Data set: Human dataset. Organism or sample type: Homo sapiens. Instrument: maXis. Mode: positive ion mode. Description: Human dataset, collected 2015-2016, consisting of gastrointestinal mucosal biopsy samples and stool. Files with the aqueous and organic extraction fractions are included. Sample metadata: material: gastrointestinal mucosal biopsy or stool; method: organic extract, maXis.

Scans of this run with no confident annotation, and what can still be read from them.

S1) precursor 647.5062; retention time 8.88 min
70-100%: 184.0726 [C5H15NO4P+]
10-30%: 133.0852 185.0782 335.2888
0-10%: 130.9986 137.1294 138.0504 168.1092 183.8634 184.0173 [C7H7NO3P+] 184.1114 [C13H14N+] 191.1470 202.0265 [C7H9NO4P+] 227.0128 265.1117 291.2326 [C19H31O2+] 292.2271 [C18H30NO2+] 310.1761 [C13H29NO5P+] 312.1624 315.0877 352.2282 352.4260 352.9860 365.8548 389.2697 393.0871 485.9933 537.9977
Annotation: C35H72N2O6P+; most likely C35H71N2O6P as [M+H]+. No structure assigned. This scan alone may not settle the call. Estimated probability 0.81.

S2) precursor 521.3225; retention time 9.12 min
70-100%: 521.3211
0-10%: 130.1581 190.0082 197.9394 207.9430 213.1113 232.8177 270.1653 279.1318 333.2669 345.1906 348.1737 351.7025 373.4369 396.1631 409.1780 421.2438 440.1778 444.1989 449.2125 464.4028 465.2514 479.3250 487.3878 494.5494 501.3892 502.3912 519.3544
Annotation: Ion formula probably C31H46NaO5+. Another ion of the same compound would help confirm this.

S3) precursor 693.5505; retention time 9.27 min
70-100%: 184.0728 [C5H15NO4P+]
30-70%: 138.0554 [C7H8NO2+] 264.2644
10-30%: 126.0571 159.1145 185.0746 186.0744 204.0855 205.0880 264.3090 265.2673 301.1436 536.4984
0-10%: 120.9936 124.9990 139.0602 148.1233 152.1443 [C10H18N+] 168.0654 [C8H10NO3+] 169.0693 195.0305 252.2650 252.2886 266.2491 [C17H32NO+] 337.9864 371.1740 381.2937 448.3898 [C25H55NO3P+]
Annotation: Tentatively the lipid PC O-29:1 (C37H74NO7P, [M+NH4]+). Estimated probability 0.56.

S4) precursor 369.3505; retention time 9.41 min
70-100%: 135.1159 [C10H15+] 147.1167 [C11H15+] 161.1340
30-70%: 95.0853 [C7H11+] 105.0697 [C8H9+] 107.0869 109.1008 [C8H13+] 119.0842 [C9H11+] 121.1026 133.0997 159.1176 [C12H15+] 175.1471 [C13H19+] 215.1787 [C16H23+] 243.2099 [C18H27+] 369.3481 [precursor]
10-30%: 123.1175 [C9H15+] 131.0873 148.1199 173.1320 [C13H17+] 176.1499 187.1484 [C14H19+] 189.1635 [C14H21+] 191.1791 [C14H23+] 203.1747 206.1953 217.1877 233.2302 259.2417 [C19H31+]
Annotation: Composition C27H45+; not identified further. Likely class: Steroids and steroid derivatives. Estimated probability 1.00.

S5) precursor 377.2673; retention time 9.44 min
70-100%: 119.0856 [C9H11+]
10-30%: 120.0903 131.1124 133.0641 [C9H9O+] 135.0832 151.0089 151.1481 [C11H19+] 174.9873 213.8897 257.1908 [C18H25O+] 305.2232
0-10%: 103.0528 120.1140 133.9752 175.0215 183.2012 195.0666 [C10H11O4+] 248.9097 251.9042 252.9150 265.1476 291.1375 311.1308 317.1341 321.8203 325.1845 333.1654 349.2316
Annotation: Ion formula probably C23H37O4+. Estimated probability 0.80.

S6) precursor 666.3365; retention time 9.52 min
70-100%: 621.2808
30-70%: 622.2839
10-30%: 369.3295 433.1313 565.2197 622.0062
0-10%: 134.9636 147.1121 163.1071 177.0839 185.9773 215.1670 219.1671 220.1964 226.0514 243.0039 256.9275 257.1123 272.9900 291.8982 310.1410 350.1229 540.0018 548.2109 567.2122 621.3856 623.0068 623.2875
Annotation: Precursor loses C2H7N to 621.2808. By mass alone: 163.1071 C6H15N2O3+, 147.1121 C6H15N2O2+.

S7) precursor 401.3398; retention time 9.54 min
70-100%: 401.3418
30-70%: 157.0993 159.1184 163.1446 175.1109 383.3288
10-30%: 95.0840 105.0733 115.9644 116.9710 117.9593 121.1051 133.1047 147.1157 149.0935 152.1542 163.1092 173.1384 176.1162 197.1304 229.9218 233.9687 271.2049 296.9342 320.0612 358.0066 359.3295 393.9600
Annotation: Composition C27H45O2+; not identified further. Some main peaks are unassigned, so the spectrum may be mixed.

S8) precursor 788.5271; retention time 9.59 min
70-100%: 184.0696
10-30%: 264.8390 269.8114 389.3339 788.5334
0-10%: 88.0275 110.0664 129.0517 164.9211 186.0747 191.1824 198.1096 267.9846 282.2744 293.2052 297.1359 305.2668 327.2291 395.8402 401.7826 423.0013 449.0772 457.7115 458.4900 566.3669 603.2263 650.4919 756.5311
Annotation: Ion formula probably C45H75NO8P+. This scan alone may not settle the call.

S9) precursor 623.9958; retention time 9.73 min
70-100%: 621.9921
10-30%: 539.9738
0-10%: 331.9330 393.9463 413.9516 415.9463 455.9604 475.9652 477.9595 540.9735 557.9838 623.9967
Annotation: Reads as inorganic or metal-containing ion. Estimated probability 0.80.

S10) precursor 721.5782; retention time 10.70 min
70-100%: 184.0723 [C5H15NO4P+]
10-30%: 542.4848 666.4764
0-10%: 124.9984 146.9804 185.0765 543.4942 721.5812 [precursor]
Annotation: Tentatively the lipid PC O-31:1 (C39H78NO7P, [M+NH4]+). Estimated probability 0.53.

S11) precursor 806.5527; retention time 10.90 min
70-100%: 184.0730 [C5H15NO4P+]
10-30%: 185.0753 266.9938 283.9979 284.9977 521.2635
0-10%: 95.0879 161.1343 186.0788 197.0511 265.2793 265.9875 267.9984 278.2259 285.9982 291.9980 448.1793 493.3875 502.5004 [C34H64NO+] 520.5051 [C34H66NO2+] 521.5032 522.2588 548.3341 [C27H51NO8P+] 564.3533 [C24H55NO11P+] 576.3647 [C29H55NO8P+] 662.4614 676.4431 768.4655
Annotation: Ion formula probably C42H81NO11P+. Estimated probability 0.70.

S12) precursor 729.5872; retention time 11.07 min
70-100%: 184.0730 [C5H15NO4P+]
10-30%: 146.9818 544.5030 668.4952
0-10%: 124.9998 185.0741 186.0766 521.2726 522.5209 543.4922 545.5070 546.5159 669.4983 670.5070 727.5659
Annotation: Tentatively the lipid SM 36:2;O2 (C41H81N2O6P, [M+H]+). Estimated probability 0.59.

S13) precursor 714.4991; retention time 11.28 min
70-100%: 184.0716
30-70%: 573.4818
10-30%: 574.4844
0-10%: 107.0841 109.1022 123.1144 125.0006 133.0999 185.0764 237.2193 [C16H29O+] 263.2324 264.2652 265.2681 306.2766 311.2534 337.2707 538.5077 575.4865
Annotation: Ion formula probably C39H73NO8P+. This scan alone may not settle the call. Estimated probability 0.84.

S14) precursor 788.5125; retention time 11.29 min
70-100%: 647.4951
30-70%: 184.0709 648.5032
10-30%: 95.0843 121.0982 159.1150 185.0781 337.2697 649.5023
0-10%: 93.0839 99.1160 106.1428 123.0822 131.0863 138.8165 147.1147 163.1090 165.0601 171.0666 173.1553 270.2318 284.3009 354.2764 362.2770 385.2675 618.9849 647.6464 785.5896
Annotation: Precursor loses C2H8NO4P to 647.4951. By mass alone: 131.0863 C10H11+, 99.1160 C7H15+.

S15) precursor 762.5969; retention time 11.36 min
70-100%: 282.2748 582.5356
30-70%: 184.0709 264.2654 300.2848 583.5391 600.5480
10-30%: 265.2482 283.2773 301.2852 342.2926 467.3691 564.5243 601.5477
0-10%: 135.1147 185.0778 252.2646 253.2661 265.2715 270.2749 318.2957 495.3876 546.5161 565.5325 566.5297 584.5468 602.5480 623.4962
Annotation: Precursor loses C6H10O5 to 600.5480, C6H12O6 to 582.5356.

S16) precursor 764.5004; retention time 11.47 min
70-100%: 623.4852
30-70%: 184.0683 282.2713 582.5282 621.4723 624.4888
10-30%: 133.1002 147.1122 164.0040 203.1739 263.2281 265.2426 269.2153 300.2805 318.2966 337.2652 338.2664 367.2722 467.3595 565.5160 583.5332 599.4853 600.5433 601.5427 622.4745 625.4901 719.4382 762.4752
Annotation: Precursor loses C2H8NO4P to 623.4852. By mass alone: 147.1122 C6H15N2O2+.

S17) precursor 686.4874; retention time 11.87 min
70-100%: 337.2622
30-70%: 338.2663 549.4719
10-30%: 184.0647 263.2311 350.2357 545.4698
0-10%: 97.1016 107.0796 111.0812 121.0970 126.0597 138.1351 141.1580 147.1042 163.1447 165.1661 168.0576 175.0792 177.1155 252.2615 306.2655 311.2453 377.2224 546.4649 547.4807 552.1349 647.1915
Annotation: Precursor loses C2H8NO4P to 545.4698. By mass alone: 111.0812 C7H11O+, 97.1016 C7H13+.

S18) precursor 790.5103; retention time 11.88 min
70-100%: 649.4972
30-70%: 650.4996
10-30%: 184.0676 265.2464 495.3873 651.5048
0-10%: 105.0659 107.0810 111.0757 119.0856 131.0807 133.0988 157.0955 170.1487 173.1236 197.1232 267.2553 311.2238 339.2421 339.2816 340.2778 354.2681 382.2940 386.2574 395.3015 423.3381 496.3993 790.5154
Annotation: Precursor loses C2H8NO4P to 649.4972. By mass alone: 131.0807 C5H11N2O2+, 119.0856 C9H11+.

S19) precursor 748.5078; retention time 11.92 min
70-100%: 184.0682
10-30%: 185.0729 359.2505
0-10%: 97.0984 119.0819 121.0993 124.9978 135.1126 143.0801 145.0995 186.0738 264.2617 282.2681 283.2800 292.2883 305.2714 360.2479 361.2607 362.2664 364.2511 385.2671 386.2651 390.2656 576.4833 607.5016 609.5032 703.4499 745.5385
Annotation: Ion formula probably C39H75NO10P+. This scan alone may not settle the call. Some main peaks are unassigned, so the spectrum may be mixed.
